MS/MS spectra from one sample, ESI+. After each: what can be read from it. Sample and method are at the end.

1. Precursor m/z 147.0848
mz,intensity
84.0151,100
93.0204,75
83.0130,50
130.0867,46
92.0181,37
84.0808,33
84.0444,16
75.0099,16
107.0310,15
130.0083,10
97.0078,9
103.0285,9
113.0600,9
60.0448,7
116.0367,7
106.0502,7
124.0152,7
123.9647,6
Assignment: Unknown. Retention 22 s.

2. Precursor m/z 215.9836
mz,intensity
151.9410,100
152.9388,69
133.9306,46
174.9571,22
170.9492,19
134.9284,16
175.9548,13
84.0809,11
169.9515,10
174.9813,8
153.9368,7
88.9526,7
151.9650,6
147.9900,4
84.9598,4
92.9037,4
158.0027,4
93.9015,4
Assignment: Reads as inorganic or metal-containing ion. A better scan would help confirm this. Retention 23 s.

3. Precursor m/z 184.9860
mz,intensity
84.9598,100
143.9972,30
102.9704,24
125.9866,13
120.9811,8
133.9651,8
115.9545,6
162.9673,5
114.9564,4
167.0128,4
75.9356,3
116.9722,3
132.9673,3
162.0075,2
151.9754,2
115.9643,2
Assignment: Reads as inorganic or metal-containing ion. Retention 25 s.

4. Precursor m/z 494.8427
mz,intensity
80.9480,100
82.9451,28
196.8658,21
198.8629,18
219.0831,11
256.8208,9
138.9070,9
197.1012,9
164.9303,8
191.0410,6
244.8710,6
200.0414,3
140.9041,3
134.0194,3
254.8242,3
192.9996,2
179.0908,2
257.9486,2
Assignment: Reads as inorganic or metal-containing ion. Retention 28 s.

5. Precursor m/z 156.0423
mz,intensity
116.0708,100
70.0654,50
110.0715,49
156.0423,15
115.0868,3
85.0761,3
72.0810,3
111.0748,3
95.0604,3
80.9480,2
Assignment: Fragment formulas: 116.0708 C5H10NO2+, 70.0654 C4H8N+. Tentative composition C5H11KNO2+. Retention 30 s.
Possible structures for C5H11NO2 [M+K]+ (probability): 44% VALINE, CC(C)C(N)C(=O)O; 56% not listed

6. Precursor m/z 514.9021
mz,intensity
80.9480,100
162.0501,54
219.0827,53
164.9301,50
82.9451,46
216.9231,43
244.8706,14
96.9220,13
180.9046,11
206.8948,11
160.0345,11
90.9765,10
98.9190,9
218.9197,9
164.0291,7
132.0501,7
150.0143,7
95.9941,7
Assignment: Reads as inorganic or metal-containing ion. Retention 30 s.

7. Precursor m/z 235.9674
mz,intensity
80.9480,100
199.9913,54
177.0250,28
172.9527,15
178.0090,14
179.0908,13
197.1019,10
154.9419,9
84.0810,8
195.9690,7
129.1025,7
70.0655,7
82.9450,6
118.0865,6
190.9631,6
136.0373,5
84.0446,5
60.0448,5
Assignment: Precursor loses HCl to 199.9913. Retention 31 s.

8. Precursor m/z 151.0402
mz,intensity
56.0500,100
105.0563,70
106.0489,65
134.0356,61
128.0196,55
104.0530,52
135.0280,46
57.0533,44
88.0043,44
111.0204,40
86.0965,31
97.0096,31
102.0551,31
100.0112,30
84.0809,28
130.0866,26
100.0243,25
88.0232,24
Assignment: Precursor loses 3 H2O to 97.0096. Low-mass fragments fit 102.0551 C4H8NO2+, 84.0809 C5H10N+. Retention 33 s.

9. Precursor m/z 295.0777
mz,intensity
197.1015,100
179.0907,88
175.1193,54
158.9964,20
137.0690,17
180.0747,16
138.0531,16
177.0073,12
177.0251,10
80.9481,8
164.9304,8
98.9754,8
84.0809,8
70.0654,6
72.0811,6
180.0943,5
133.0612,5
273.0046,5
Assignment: Precursor loses H3PO4 to 197.1015. Low-mass fragments fit 84.0809 C5H10N+, 72.0811 C4H10N+, 70.0654 C4H8N+. Retention 33 s.

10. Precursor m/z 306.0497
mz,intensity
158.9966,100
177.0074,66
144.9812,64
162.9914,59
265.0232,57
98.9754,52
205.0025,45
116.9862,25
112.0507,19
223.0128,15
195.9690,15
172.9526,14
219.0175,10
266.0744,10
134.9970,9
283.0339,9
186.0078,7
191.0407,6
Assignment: Precursor loses C5H7NO3 to 177.0074. Low-mass fragments fit 112.0507 C4H6N3O+. Retention 34 s.

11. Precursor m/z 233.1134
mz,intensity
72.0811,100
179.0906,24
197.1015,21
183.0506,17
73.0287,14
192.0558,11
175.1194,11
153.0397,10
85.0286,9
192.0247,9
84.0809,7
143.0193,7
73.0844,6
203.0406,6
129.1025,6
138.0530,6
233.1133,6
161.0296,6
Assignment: Tentative composition C9H17N2O5+. This spectrum alone may not be enough to confirm it. Retention 34 s.
Possible structures for C9H16N2O5 [M+H]+ (probability): 51% H-val-asp-oh, CC(C)C(N)C(=O)NC(CC(=O)O)C(=O)O; 49% not listed

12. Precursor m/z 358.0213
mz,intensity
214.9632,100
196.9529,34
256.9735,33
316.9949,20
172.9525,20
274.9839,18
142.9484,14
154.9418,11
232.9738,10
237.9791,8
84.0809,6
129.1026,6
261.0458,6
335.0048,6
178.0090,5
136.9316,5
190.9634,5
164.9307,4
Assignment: Reads as inorganic or metal-containing ion. Retention 34 s.

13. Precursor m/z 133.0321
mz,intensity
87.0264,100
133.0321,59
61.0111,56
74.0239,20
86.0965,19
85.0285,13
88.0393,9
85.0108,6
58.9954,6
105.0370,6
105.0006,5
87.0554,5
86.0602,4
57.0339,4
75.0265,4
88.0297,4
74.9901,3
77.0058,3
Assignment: Precursor loses CH2O2 to 87.0264, CH4S to 85.0285. Low-mass fragments fit 85.0285 C4H5O2+. Retention 37 s.

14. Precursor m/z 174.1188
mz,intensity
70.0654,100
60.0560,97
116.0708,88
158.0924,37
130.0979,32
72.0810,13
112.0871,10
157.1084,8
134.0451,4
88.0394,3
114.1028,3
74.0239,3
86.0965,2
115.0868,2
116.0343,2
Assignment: No annotation. Retention 38 s.

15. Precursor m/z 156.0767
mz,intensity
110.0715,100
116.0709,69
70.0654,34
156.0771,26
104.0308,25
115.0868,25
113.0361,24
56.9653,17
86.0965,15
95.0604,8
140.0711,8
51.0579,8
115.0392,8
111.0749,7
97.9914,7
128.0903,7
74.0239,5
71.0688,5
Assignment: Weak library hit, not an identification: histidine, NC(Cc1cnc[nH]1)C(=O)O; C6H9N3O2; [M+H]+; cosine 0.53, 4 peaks. Tentative formulas, best first: C6H10N3O2+ (38% of fragment height). Precursor loses CH2O2 to 110.0715. Low-mass fragments fit 115.0392 C5H7O3+, 110.0715 C5H8N3+, 95.0604 C5H7N2+, 74.0239 C2H4NO2+, 70.0654 C4H8N+. Retention 48 s.

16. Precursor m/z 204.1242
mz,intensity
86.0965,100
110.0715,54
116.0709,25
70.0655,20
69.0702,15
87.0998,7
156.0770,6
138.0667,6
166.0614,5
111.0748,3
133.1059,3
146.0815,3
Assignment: Fragment formulas: 110.0715 C5H8N3+, 70.0655 C4H8N+, 69.0702 C5H9+. Tentative composition C10H14N5+. Retention 62 s.

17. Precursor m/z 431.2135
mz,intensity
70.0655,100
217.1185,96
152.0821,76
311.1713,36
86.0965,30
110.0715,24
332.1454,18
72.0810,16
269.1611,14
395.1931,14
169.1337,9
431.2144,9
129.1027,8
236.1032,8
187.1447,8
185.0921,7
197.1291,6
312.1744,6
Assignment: Assigned ions: 217.1185 C9H17N2O4+, 152.0821 C7H10N3O+, 70.0655 C4H8N+. Tentative composition C18H31N4O8+. Retention 76 s.

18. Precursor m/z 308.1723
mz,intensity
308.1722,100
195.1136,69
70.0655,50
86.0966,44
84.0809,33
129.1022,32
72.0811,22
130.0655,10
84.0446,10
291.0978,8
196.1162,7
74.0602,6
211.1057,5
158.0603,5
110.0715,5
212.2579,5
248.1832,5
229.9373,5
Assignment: Tentative formulas, best first: C14H22N5O3+ (71% of fragment height). Low-mass fragments fit 129.1022 C6H13N2O+, 86.0966 C5H12N+, 84.0809 C5H10N+, 72.0811 C4H10N+, 70.0655 C4H8N+. Retention 79 s.

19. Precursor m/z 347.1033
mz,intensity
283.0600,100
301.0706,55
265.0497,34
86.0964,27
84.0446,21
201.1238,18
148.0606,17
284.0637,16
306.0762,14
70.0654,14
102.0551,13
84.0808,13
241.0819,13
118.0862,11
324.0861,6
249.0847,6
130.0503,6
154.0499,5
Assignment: Low-mass fragments fit 102.0551 C4H8NO2+, 86.0964 C5H12N+, 84.0808 C5H10N+, 84.0446 C4H6NO+, 70.0654 C4H8N+. Retention 84 s.

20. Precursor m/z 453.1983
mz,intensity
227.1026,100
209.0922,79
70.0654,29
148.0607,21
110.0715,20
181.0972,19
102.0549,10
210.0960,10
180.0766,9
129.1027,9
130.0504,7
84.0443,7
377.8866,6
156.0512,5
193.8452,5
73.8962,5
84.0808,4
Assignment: Assigned ions: 227.1026 C10H15N2O4+, 209.0922 C10H13N2O3+, 148.0607 C5H10NO4+, 70.0654 C4H8N+. Tentative composition C20H29N4O8+. Retention 84 s.

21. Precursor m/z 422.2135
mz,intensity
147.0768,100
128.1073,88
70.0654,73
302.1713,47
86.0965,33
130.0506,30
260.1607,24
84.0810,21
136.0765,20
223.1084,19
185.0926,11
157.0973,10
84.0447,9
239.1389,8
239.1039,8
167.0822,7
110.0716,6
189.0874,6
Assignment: Main product ions: 147.0768 C5H11N2O3+, 128.1073 C7H14NO+, 70.0654 C4H8N+. Ion C17H32N3O9+, likely [M+H]+ of C17H31N3O9; structure open. Likely class: Carboxylic acids and derivatives. Retention 86 s.
Possible structures for C17H31N3O9 [M+H]+ (probability): 12% CC(C)CC(NC1OC(CO)C(O)C(O)C1O)C(=O)NC(CCC(N)=O)C(=O)O (in silico); 88% not listed

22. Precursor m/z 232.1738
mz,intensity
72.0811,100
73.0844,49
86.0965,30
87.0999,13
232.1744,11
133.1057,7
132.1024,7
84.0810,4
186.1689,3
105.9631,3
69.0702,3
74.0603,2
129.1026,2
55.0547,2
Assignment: [M+H]+ of C11H22N2O3; a weak lead is ValylIsoleucine, CCC(C)C(NC(=O)C(N)C(C)C)C(=O)O or something close to it. Likely class: Carboxylic acids and derivatives. What was isolated is the M+1 isotope of that ion. Retention 105 s.

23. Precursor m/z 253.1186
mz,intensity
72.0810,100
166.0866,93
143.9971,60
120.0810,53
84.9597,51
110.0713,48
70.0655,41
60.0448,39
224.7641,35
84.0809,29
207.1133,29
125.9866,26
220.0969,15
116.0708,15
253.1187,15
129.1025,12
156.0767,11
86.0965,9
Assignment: Fragments: 166.0866 C9H12NO2+, 120.0810 C8H10N+, 72.0810 C4H10N+, 70.0655 C4H8N+. Likely Ser-phe, NC(CO)C(=O)NC(Cc1ccccc1)C(=O)O or a close isomer (C12H16N2O4, [M+H]+). Likely class: Carboxylic acids and derivatives. Retention 133 s.
Possible structures for C12H16N2O4 [M+H]+ (probability): 43% Ser-phe, NC(CO)C(=O)NC(Cc1ccccc1)C(=O)O; 57% not listed

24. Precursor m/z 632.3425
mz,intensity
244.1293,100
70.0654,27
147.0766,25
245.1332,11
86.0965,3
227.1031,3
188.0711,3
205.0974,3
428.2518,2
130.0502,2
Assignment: Peaks explained: 244.1293 C10H18N3O4+, 70.0654 C4H8N+. Tentative composition C30H46N7O8+. Retention 135 s.

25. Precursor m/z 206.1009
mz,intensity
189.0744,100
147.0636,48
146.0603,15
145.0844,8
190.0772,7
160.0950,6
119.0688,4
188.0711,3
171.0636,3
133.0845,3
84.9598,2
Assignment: Reads as magnesium adduct ion (MgC8H17NO2Na+). Retention 135 s.

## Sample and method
Species: Staphylococcus aureus
Mass spectrometer: Q Exactive
Preparation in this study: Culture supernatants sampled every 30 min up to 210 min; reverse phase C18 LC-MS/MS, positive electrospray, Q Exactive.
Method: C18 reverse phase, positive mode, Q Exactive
Material: culture supernatant
Time: 150 min
Medium: RPMI + 10% LB
Data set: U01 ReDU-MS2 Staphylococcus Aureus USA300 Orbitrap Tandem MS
